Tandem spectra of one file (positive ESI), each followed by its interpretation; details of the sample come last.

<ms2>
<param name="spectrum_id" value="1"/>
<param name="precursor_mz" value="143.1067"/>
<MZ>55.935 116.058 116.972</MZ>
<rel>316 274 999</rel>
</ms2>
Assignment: Likely formula C8H14O2 ([M+H]+, ion C8H15O2+). Much of the strong signal is not assigned to this ion.

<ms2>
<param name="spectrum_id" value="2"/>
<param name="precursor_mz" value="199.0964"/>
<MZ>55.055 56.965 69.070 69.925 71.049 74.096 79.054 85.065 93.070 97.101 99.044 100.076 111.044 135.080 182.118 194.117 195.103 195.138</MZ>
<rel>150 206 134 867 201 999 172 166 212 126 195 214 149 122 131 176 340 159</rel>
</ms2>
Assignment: Ion formula probably C10H15O4+. Much of the strong signal is not assigned to this ion.

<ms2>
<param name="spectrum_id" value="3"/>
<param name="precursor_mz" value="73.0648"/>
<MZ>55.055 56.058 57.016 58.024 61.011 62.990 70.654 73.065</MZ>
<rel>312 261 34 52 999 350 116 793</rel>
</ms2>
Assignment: Likely formula C4H8O ([M+H]+, ion C4H9O+).

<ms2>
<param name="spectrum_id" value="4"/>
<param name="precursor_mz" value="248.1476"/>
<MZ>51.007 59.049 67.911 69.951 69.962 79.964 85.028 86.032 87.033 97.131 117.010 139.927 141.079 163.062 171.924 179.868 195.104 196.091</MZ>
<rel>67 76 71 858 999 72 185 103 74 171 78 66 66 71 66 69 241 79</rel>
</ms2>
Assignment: Small ions: 85.028 C4H5O2+, 59.049 C3H7O+. No formula scored well. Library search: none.

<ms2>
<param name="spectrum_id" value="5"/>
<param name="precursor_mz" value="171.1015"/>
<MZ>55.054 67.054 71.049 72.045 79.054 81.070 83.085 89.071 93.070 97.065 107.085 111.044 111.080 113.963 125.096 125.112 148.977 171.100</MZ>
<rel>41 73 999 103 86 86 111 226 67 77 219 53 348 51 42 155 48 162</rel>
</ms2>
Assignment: Likely formula C9H14O3 ([M+H]+, ion C9H15O3+). (p = 0.83).
Peak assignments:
m/z 171.100 C9H15O3+ (precursor)
m/z 125.096 C8H13O+ (loss of CH2O2)
m/z 111.080 C7H11O+ (loss of C2H4O2)
m/z 111.044 C6H7O2+ (loss of C3H8O)
m/z 107.085 C8H11+ (loss of CH2O2 + H2O)
m/z 97.065 C6H9O+ (loss of C3H6O2)
m/z 93.070 C7H9+ (loss of C2H6O3)
m/z 83.085 C6H11+ (loss of C3H4O3)
m/z 81.070 C6H9+ (loss of C3H6O3)
m/z 79.054 C6H7+ (loss of C3H8O3)
m/z 71.049 C4H7O+ (loss of C5H8O2)
m/z 67.054 C5H7+ (loss of C4H8O3)
m/z 55.054 C4H7+ (loss of C5H8O3)

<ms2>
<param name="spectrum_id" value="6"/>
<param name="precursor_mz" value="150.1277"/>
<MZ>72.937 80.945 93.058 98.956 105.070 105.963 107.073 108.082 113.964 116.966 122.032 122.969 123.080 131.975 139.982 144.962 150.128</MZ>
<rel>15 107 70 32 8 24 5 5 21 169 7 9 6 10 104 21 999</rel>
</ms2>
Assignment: Ion formula probably C10H16N+.

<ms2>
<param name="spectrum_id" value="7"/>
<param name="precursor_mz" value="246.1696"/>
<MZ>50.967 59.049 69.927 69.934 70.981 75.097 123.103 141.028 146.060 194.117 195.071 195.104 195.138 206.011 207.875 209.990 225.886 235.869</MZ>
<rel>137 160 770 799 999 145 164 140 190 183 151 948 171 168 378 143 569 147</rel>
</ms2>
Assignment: Ion formula probably C12H24NO4+. Much of the strong signal is not assigned to this ion.

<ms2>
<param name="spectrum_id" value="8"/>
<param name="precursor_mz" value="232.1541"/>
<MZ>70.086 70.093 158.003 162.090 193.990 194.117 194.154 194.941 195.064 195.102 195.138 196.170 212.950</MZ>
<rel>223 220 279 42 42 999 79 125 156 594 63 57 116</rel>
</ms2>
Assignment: Ion formula probably C11H22NO4+. Much of the strong signal is not assigned to this ion.

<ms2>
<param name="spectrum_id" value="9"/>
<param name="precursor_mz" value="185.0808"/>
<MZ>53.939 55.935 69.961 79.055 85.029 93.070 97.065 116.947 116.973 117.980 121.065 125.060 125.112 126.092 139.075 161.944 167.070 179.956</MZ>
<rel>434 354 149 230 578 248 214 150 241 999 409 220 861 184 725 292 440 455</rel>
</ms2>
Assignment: Likely formula C9H12O4 ([M+H]+, ion C9H13O4+). Much of the strong signal is not assigned to this ion.

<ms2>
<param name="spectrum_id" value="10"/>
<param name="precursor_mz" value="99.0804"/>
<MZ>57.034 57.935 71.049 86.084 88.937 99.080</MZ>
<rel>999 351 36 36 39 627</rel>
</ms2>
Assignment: [M+H]+ of C6H10O; a weak lead is hexenal, CCCC=CC=O or something close to it. (p = 0.52).
Ranked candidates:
hexenal, CCCC=CC=O as [M+H]+ 47%
2-ethyl-3-methylcyclopropan-1-one, CCC1C(=O)C1C as [M+H]+ 13%
propyl propanoate, CCCOC(=O)CC as [M+H-H2O]+ 5%
not listed 35%
Peak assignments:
m/z 99.080 C6H11O+ (precursor)
m/z 57.034 C3H5O+ (loss of C3H6)

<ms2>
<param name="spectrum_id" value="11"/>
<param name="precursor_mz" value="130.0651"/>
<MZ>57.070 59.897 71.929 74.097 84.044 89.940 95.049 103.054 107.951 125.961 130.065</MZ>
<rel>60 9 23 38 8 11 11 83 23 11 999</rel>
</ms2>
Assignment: Ion formula C9H8N+; adduct and structure open.

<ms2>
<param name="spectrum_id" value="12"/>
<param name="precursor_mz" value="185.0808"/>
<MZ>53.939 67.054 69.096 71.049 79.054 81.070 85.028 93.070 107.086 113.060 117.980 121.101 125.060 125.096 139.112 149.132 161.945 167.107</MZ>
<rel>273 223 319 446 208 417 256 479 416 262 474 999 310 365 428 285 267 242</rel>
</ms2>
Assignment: Ion formula C9H13O4+; adduct and structure open. (p = 0.95).
Peak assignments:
m/z 125.060 C7H9O2+ (loss of C2H4O2)
m/z 113.060 C6H9O2+ (loss of C3H4O2)
m/z 107.086 C8H11+ (loss of CH2O4)
m/z 93.070 C7H9+ (loss of C2H4O4)
m/z 85.028 C4H5O2+ (loss of C5H8O2)
m/z 81.070 C6H9+ (loss of C3H4O4)
m/z 79.054 C6H7+ (loss of C3H6O4)
m/z 71.049 C4H7O+ (loss of C5H6O3)
m/z 67.054 C5H7+ (loss of C4H6O4)

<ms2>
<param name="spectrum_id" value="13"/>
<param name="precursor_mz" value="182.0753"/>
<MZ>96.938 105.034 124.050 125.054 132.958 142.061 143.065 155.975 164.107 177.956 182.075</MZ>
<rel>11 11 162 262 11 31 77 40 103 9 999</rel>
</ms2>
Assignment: No formula scored well. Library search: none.

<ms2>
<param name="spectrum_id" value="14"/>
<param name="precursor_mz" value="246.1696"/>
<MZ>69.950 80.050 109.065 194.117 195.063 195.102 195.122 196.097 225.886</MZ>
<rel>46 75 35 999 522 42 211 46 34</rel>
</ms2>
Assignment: Ion formula probably C12H24NO4+. (p = 0.84).
Peak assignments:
m/z 194.117 C11H16NO2+ (loss of CH8O2)
m/z 80.050 C5H6N+ (loss of C7H18O4)

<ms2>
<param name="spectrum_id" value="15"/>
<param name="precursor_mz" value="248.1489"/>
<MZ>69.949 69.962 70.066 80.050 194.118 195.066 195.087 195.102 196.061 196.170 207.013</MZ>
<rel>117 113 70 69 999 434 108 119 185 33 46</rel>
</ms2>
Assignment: Precursor loses 3 H2O to 194.118. No formula scored well. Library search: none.

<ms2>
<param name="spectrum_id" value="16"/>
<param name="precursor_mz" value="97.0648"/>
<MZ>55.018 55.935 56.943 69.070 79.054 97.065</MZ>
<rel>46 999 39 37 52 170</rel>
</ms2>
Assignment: Likely formula C6H8O ([M+H]+, ion C6H9O+). Much of the strong signal is not assigned to this ion.

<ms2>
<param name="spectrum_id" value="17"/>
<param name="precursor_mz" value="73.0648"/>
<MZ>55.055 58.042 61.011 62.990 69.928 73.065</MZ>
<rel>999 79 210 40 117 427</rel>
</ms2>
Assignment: Likely formula C4H8O ([M+H]+, ion C4H9O+). Class: Organooxygen compounds. (p = 0.92).
Ranked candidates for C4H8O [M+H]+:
Butanone, CCC(C)=O 47%
2-methylpropanal, CC(C)C=O 11%
not listed 42%
Peak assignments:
m/z 73.065 C4H9O+ (precursor)
m/z 55.055 C4H7+ (loss of H2O)

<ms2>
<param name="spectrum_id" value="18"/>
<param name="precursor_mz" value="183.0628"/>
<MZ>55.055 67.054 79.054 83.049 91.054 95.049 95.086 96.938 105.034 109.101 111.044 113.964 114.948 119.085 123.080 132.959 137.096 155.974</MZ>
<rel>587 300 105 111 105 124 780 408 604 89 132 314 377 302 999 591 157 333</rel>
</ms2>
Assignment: Small ions: 111.044 C6H7O2+, 83.049 C5H7O+, 67.054 C5H7+, 55.055 C4H7+. No formula scored well. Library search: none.

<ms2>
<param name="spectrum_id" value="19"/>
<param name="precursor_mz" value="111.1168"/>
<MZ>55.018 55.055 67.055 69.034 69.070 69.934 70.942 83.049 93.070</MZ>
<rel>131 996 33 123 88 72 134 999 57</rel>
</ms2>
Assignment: Ion formula C8H15+; adduct and structure open.

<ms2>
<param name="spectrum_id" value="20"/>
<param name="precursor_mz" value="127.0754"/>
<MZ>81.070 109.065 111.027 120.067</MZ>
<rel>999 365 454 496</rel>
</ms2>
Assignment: Likely formula C7H10O2 ([M+H]+, ion C7H11O2+). (p = 0.90).
Ranked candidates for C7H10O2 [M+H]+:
1-Cyclohexene-1-carboxylic acid, O=C(O)C1=CCCCC1 27%
5,5-dimethyl-3-methylenedihydrofuran-2-one, C=C1CC(C)(C)OC1=O 4%
not listed 69%
Peak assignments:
m/z 109.065 C7H9O+ (loss of H2O)
m/z 81.070 C6H9+ (loss of CH2O2)

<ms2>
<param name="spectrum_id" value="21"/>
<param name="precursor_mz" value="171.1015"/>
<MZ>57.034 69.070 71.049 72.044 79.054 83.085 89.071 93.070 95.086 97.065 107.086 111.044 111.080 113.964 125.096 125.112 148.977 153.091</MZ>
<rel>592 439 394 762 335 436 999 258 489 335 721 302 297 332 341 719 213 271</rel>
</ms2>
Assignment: Likely formula C9H14O3 ([M+H]+, ion C9H15O3+). (p = 0.78).
Peak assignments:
m/z 153.091 C9H13O2+ (loss of H2O)
m/z 125.096 C8H13O+ (loss of CH2O2)
m/z 111.080 C7H11O+ (loss of C2H4O2)
m/z 111.044 C6H7O2+ (loss of C3H8O)
m/z 107.086 C8H11+ (loss of CH2O2 + H2O)
m/z 97.065 C6H9O+ (loss of C3H6O2)
m/z 95.086 C7H11+ (loss of C2H4O3)
m/z 93.070 C7H9+ (loss of C2H6O3)
m/z 83.085 C6H11+ (loss of C3H4O3)
m/z 79.054 C6H7+ (loss of C3H8O3)
m/z 71.049 C4H7O+ (loss of C5H8O2)
m/z 69.070 C5H9+ (loss of C4H6O3)
m/z 57.034 C3H5O+ (loss of C6H10O2)

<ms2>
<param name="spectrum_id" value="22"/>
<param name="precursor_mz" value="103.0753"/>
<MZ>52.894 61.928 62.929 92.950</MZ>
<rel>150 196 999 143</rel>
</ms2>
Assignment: Likely formula C5H10O2 ([M+H]+, ion C5H11O2+). Much of the strong signal is not assigned to this ion.

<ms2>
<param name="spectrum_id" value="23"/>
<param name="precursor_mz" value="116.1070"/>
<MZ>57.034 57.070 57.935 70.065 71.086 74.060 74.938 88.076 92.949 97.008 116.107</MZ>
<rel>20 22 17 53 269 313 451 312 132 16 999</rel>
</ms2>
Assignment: Ion formula C6H14NO+; adduct and structure open. Class: Fatty Acyls. (p = 1.00).
Peak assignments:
m/z 116.107 C6H14NO+ (precursor)
m/z 88.076 C4H10NO+ (loss of C2H4)
m/z 74.060 C3H8NO+ (loss of C3H6)
m/z 71.086 C5H11+ (loss of CH3NO)
m/z 70.065 C4H8N+ (loss of C2H6O)
m/z 57.070 C4H9+ (loss of C2H5NO)
m/z 57.034 C3H5O+ (loss of C3H9N)

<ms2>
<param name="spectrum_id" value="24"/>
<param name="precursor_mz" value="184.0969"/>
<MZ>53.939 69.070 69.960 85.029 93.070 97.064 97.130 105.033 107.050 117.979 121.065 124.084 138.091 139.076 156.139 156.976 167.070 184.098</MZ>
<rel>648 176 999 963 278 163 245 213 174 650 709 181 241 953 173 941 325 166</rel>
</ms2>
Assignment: Ion formula C9H14NO3+; adduct and structure open.

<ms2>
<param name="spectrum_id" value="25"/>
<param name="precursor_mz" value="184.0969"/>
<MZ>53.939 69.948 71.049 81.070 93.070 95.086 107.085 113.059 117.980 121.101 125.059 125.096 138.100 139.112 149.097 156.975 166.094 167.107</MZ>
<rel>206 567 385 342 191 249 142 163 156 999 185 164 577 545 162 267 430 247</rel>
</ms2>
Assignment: Ion formula probably C9H14NO3+. Much of the strong signal is not assigned to this ion.
